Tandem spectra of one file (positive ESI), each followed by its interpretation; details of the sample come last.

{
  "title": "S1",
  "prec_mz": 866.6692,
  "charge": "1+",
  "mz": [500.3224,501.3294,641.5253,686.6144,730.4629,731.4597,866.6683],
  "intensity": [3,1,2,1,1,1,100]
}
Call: C48H93NNaO10+; most likely C48H93NO10 as [M+Na]+. No structure assigned. Confidence 0.82. Retention 7.3 min.

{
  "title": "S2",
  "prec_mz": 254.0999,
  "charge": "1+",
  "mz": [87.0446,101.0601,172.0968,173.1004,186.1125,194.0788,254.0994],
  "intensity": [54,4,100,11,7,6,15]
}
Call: [M+Na]+ of C10H17NO5; best candidate, uncertain: 2-[acetyl(2-acetyloxyethyl)amino]ethyl acetate, CC(=O)OCCN(CCOC(C)=O)C(C)=O. Confidence 0.65. Retention 7.3 min.
Ranked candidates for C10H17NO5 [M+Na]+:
- 2-[acetyl(2-acetyloxyethyl)amino]ethyl acetate, CC(=O)OCCN(CCOC(C)=O)C(C)=O 65%
- other 35%

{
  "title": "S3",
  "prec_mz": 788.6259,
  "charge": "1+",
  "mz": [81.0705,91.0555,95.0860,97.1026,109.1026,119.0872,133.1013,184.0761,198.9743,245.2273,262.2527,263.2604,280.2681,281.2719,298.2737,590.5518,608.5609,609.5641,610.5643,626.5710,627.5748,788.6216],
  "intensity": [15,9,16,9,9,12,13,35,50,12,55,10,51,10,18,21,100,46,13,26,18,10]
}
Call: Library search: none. Formula: undetermined. Fragments with one fitting formula: 133.1013 C10H13+, 95.0860 C7H11+, 81.0705 C6H9+. Retention 7.3 min.

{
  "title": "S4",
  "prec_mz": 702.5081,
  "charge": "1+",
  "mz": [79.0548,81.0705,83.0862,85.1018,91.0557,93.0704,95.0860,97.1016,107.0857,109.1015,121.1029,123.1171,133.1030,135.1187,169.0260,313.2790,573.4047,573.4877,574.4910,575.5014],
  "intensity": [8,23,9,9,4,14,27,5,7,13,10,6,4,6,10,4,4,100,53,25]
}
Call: Tentative composition C38H73NO8P+. Confidence 0.68. Retention 7.5 min.

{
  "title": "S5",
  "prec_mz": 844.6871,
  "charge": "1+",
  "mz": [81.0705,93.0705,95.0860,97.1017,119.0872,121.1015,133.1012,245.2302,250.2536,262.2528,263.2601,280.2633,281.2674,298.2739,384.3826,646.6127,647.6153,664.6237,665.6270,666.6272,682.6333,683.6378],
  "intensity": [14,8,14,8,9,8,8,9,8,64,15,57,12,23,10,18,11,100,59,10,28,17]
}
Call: A weak lead: HexCer 42:1;O4, C48H93NO10, [M+H]+. Confidence 0.61. Retention 7.4 min.

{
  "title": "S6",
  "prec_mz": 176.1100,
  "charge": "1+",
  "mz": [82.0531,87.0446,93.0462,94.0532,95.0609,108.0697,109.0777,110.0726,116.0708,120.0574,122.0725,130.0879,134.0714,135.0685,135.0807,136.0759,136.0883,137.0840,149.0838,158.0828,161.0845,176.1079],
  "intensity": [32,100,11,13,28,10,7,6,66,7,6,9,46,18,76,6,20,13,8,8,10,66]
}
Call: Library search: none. Formula: undetermined. Retention 7.3 min.

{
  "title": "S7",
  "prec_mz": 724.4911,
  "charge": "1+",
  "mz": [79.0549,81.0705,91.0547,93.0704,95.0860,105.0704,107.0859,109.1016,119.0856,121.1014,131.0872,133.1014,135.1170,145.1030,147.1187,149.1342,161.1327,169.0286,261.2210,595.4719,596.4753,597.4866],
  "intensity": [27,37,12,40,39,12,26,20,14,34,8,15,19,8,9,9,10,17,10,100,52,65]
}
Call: Tentative composition C40H71NO8P+. Confidence 0.86. Retention 7.4 min.

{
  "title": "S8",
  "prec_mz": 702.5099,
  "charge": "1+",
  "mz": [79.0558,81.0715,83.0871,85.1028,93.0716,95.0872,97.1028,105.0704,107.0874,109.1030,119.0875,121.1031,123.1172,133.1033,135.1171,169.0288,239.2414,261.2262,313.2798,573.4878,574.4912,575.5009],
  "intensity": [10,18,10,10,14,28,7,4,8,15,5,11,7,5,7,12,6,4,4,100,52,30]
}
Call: C38H73NO8P+; most likely C38H69O8P as [M+NH4]+. No structure assigned. A better scan would help confirm this. Confidence 0.77. Retention 7.4 min.
Ranked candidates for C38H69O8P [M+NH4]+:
- CCC=CCC=CCC=CCCCCCCCC(=O)OC(COC(=O)CCCCCCCCCCCCCCC)COP(=O)(O)OC 30%
- CCC=CCC=CCC=CCCCCCCCC(=O)OCC(COP(=O)(O)OC)OC(=O)CCCCCCCCCCCCCCC (in silico) 3%
- other 67%

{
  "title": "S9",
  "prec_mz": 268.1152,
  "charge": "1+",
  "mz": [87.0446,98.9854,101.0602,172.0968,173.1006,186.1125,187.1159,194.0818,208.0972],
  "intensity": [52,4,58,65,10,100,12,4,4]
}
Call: C11H19NNaO5+; most likely C11H19NO5 as [M+Na]+. No structure assigned. Class: Carboxylic acids and derivatives. This ion alone may not settle the call. Confidence 0.82. Retention 7.4 min.

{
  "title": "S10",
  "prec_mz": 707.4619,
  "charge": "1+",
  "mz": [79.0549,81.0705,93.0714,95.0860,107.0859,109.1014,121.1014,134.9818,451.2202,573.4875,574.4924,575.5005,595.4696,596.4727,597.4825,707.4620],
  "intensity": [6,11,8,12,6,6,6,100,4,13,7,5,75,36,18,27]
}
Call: C38H69NaO8P+; most likely C38H69O8P as [M+Na]+. No structure assigned. A better scan would help confirm this. Confidence 0.74. Retention 7.3 min.
Ranked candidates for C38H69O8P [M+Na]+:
- CCC=CCC=CCC=CCCCCCCCC(=O)OC(COC(=O)CCCCCCCCCCCCCCC)COP(=O)(O)OC 16%
- CCC=CCC=CCC=CCCCCCCCCCC(=O)OC(COC(=O)CCCCCCCCCCCCC)COP(=O)(O)OC 9%
- CCCCC=CCC=CCCCCCCCC(=O)OC(COC(=O)CCCCCCCC=CCCCCCCC)COP(=O)(O)OC 4%
- other 71%

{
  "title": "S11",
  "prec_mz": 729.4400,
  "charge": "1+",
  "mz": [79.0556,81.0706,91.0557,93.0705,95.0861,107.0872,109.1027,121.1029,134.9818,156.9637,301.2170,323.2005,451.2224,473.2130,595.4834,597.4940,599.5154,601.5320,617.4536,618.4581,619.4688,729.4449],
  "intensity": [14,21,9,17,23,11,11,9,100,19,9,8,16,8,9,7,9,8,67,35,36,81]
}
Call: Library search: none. Formula: undetermined. Fragments with one fitting formula: 95.0861 C7H11+, 93.0705 C7H9+, 81.0706 C6H9+. Retention 7.5 min.

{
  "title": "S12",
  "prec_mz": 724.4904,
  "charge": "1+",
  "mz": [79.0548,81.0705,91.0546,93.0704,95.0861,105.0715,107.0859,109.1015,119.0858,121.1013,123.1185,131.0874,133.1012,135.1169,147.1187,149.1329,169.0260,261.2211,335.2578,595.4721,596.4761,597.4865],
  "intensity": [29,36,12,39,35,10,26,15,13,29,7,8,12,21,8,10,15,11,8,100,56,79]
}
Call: Tentative composition C40H71NO8P+. Confidence 0.86. Retention 7.3 min.

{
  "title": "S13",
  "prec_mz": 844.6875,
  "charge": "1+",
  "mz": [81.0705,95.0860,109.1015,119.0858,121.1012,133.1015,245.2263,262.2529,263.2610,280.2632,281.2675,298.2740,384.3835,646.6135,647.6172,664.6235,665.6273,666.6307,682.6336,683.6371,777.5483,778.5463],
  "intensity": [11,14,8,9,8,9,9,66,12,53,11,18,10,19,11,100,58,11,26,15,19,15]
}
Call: A weak lead: HexCer 42:1;O4, C48H93NO10, [M+H]+. Confidence 0.61. Retention 7.3 min.

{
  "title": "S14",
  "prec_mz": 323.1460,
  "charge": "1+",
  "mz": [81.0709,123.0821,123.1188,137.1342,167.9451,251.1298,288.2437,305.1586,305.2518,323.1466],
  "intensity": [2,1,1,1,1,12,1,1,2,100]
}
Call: Tentative composition C15H24NaO6+. A better scan would help confirm this. Retention 7.4 min.

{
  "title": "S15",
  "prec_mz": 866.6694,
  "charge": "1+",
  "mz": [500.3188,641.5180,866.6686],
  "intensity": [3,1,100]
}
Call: C48H93NNaO10+; most likely C48H93NO10 as [M+Na]+. No structure assigned. Confidence 0.84. Retention 7.4 min.

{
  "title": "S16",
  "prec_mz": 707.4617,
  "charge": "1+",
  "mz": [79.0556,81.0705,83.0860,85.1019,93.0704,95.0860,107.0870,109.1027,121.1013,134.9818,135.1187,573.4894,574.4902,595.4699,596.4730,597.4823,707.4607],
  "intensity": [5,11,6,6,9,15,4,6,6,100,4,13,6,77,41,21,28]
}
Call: C38H69NaO8P+; most likely C38H69O8P as [M+Na]+. No structure assigned. A better scan would help confirm this. Confidence 0.88. Retention 7.4 min.
Ranked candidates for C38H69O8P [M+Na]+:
- CCC=CCC=CCC=CCCCCCCCC(=O)OC(COC(=O)CCCCCCCCCCCCCCC)COP(=O)(O)OC 26%
- CCC=CCC=CCC=CCCCCCCCC(=O)OCC(COP(=O)(O)OC)OC(=O)CCCCCCCCCCCCCCC (in silico) 3%
- CCCCC=CCC=CCCCCCCCC(=O)OC(COC(=O)CCCCCCCC=CCCCCCCC)COP(=O)(O)OC 3%
- other 68%

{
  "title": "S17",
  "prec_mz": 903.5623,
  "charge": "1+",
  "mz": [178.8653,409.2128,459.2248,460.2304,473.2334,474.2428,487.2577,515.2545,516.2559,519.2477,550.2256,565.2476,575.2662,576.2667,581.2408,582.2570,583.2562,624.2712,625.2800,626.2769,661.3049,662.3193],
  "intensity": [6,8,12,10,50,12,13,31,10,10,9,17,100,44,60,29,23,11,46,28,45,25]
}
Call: Tentative composition C55H75N4O7+. A better scan would help confirm this. Confidence 0.73. Retention 7.5 min.

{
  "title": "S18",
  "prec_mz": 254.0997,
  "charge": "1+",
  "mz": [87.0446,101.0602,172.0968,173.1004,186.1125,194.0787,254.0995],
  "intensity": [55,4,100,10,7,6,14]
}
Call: [M+Na]+ of C10H17NO5; best candidate, uncertain: 2-[acetyl(2-acetyloxyethyl)amino]ethyl acetate, CC(=O)OCCN(CCOC(C)=O)C(C)=O. Confidence 0.65. Retention 7.4 min.
Ranked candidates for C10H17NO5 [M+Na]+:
- 2-[acetyl(2-acetyloxyethyl)amino]ethyl acetate, CC(=O)OCCN(CCOC(C)=O)C(C)=O 65%
- other 35%

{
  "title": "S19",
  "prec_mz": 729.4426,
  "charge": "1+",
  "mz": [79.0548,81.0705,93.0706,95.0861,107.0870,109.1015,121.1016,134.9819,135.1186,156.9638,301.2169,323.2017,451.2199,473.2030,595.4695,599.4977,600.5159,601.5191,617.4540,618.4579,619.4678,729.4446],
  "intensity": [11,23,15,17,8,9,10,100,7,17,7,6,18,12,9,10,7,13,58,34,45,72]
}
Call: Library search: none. Formula: undetermined. Fragments with one fitting formula: 121.1016 C9H13+, 95.0861 C7H11+, 93.0706 C7H9+, 81.0705 C6H9+, 79.0548 C6H7+. Retention 7.4 min.

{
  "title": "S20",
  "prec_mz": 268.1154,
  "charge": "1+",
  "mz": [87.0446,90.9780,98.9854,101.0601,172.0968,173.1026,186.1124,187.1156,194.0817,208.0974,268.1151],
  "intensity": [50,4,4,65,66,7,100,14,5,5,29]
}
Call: C11H19NNaO5+; most likely C11H19NO5 as [M+Na]+. No structure assigned. This ion alone may not settle the call. Confidence 0.83. Retention 7.3 min.

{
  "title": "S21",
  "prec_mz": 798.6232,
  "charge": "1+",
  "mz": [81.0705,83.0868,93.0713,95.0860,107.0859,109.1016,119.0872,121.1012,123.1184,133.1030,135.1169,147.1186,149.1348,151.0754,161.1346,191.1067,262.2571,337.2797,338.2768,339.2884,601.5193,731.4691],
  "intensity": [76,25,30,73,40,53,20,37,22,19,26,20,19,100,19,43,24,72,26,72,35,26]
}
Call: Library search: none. Formula: undetermined. Fragments with one fitting formula: 121.1012 C9H13+, 109.1016 C8H13+, 107.0859 C8H11+, 95.0860 C7H11+, 81.0705 C6H9+. Retention 7.3 min.

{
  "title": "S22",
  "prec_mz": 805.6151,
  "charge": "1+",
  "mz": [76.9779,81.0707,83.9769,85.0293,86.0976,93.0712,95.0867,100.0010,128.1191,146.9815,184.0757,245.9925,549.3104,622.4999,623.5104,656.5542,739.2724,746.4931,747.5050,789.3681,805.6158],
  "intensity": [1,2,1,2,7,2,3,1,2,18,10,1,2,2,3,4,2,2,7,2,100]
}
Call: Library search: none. Formula: undetermined. Fragments with one fitting formula: 85.0293 C4H5O2+, 81.0707 C6H9+. Retention 7.3 min.

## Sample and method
Species: Zea mays
MS platform: Q-Exactive
Sample metadata: method: Q-Exactive LC-MS/MS; health: healthy
Data set: 3D-Maize I
